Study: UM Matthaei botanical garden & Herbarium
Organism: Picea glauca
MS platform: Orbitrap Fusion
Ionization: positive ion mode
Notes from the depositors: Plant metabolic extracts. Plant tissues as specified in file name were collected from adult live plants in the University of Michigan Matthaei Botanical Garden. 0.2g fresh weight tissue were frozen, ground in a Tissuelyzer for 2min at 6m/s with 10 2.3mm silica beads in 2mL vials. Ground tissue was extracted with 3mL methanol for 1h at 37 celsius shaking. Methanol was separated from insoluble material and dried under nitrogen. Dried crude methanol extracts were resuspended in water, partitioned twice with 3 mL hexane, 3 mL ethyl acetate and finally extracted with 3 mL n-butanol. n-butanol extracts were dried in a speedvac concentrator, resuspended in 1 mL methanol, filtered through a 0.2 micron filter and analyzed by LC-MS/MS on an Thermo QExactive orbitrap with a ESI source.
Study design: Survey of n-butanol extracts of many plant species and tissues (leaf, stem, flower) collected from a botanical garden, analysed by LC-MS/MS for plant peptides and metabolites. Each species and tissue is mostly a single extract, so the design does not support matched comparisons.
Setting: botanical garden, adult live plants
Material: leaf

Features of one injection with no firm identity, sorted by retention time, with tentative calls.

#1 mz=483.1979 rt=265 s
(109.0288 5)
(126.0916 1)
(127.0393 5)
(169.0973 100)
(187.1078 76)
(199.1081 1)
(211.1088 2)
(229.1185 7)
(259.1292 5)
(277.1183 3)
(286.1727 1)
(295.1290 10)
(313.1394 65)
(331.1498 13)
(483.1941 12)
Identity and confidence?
Candidate ion formulas, none certain: C22H31N2O10+ 0.54; C23H35N2O5S2+ 0.11. The first would be C22H30N2O10 as [M+H]+. If C22H31N2O10+: fragment formulas: 331.1498 C14H23N2O7+, 313.1394 C14H21N2O6+, 295.1290 C14H19N2O5+, 259.1292 C11H19N2O5+, 229.1185 C10H17N2O4+, 187.1078 C8H15N2O3+, 169.0973 C8H13N2O2+, 127.0393 C6H7O3+, 109.0288 C6H5O2+.

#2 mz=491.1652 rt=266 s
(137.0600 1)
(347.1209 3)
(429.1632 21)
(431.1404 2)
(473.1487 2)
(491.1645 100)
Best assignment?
Ion formula probably C21H33KNaO9+. This ion alone may not settle the call.
Fragment ions: m/z 137.0600 C8H9O2+ | m/z 429.1632 C20H31KNaO6+ | m/z 491.1645 C21H33KNaO9+ (precursor)

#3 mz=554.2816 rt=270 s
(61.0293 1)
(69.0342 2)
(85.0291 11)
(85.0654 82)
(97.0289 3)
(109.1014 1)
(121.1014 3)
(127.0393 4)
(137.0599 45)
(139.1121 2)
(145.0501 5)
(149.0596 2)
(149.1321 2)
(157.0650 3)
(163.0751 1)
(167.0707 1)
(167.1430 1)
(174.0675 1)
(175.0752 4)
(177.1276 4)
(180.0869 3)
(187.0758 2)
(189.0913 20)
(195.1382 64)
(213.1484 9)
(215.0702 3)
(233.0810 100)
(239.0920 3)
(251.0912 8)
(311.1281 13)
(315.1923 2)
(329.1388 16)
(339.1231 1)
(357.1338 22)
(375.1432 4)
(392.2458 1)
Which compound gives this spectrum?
Ion formula probably C24H44NO13+. This scan alone may not settle the call.
Fragment ions: m/z 85.0291 C4H5O2+ | m/z 85.0654 C5H9O+ | m/z 137.0599 C8H9O2+ | m/z 145.0501 C6H9O4+ | m/z 175.0752 C11H11O2+ | m/z 189.0913 C12H13O2+ | m/z 195.1382 C12H19O2+ | m/z 213.1484 C12H21O3+ | m/z 233.0810 C13H13O4+ | m/z 251.0912 C13H15O5+

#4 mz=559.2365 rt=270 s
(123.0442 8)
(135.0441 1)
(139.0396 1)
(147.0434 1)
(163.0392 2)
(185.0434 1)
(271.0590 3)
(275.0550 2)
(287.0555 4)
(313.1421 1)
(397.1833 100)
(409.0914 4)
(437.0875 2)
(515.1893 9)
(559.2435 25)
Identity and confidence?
Ion formula probably C26H39O13+. This scan alone may not settle the call.

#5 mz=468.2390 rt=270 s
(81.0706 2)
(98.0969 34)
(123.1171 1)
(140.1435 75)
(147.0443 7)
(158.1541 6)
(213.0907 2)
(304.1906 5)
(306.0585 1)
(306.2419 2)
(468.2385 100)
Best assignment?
Ion formula probably C27H34NO6+.
Structure candidates for C27H33NO6 [M+H]+, most likely first: COc1ccc2c(=O)c(OCCCCN3CCCCC3)c(-c3ccc(OC)c(OC)c3)oc2c1 34% | not listed 66%
Fragment ions: m/z 98.0969 C6H12N+ | m/z 140.1435 C9H18N+ | m/z 147.0443 C9H7O2+ | m/z 158.1541 C9H20NO+ | m/z 304.1906 C18H26NO3+ | m/z 468.2385 C27H34NO6+ (precursor)

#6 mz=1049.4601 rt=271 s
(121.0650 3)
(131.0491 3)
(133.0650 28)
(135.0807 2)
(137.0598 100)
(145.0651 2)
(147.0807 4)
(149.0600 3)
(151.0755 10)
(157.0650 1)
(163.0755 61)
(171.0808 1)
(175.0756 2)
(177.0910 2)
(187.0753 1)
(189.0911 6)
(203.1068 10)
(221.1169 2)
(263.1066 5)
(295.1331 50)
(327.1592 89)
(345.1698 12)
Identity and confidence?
Ion formula probably C52H73O22+.
Structure candidates for C26H36O11 [2M+H]+, most likely first: Secoisolariciresinol monoglucoside, COc1cc(CC(CO)C(COC2OC(CO)C(O)C(O)C2O)Cc2ccc(O)c(OC)c2)ccc1O 30% | COc1cc(CC(CO)C(CO)Cc2ccc(OC3OC(CO)C(O)C(O)C3O)c(OC)c2)ccc1O 3% | not listed 67%
Fragment ions: m/z 133.0650 C9H9O+ | m/z 137.0598 C8H9O2+ | m/z 151.0755 C9H11O2+ | m/z 163.0755 C10H11O2+ | m/z 189.0911 C12H13O2+ | m/z 203.1068 C13H15O2+ | m/z 263.1066 C18H15O2+ | m/z 295.1331 C19H19O3+ | m/z 327.1592 C20H23O4+ | m/z 345.1698 C20H25O5+

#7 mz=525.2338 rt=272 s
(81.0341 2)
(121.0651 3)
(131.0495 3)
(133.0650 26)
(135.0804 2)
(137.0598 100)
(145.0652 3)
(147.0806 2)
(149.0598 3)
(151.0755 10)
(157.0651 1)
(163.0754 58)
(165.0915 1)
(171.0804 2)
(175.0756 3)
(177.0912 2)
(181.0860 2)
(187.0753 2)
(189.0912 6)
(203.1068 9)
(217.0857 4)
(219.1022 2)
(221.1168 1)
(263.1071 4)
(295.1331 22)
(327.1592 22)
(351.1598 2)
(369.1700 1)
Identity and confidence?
[M+H]+ of C26H36O11; a weak lead is Secoisolariciresinol monoglucoside, COc1cc(CC(CO)C(COC2OC(CO)C(O)C(O)C2O)Cc2ccc(O)c(OC)c2)ccc1O or something close to it. Class: Lignan glycosides.
Structure candidates for C26H36O11 [M+H]+, most likely first: Secoisolariciresinol monoglucoside, COc1cc(CC(CO)C(COC2OC(CO)C(O)C(O)C2O)Cc2ccc(O)c(OC)c2)ccc1O 27% | not listed 73%
Fragment ions: m/z 133.0650 C9H9O+ | m/z 137.0598 C8H9O2+ | m/z 151.0755 C9H11O2+ | m/z 163.0754 C10H11O2+ | m/z 189.0912 C12H13O2+ | m/z 203.1068 C13H15O2+ | m/z 217.0857 C13H13O3+ | m/z 327.1592 C20H23O4+

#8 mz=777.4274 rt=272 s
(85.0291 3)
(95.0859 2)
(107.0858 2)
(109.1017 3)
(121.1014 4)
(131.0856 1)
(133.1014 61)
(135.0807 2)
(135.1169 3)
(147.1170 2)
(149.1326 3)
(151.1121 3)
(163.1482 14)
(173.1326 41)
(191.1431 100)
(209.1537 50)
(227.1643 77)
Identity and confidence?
Low-mass fragments fit 173.1326 C13H17+, 163.1482 C12H19+, 133.1014 C10H13+.
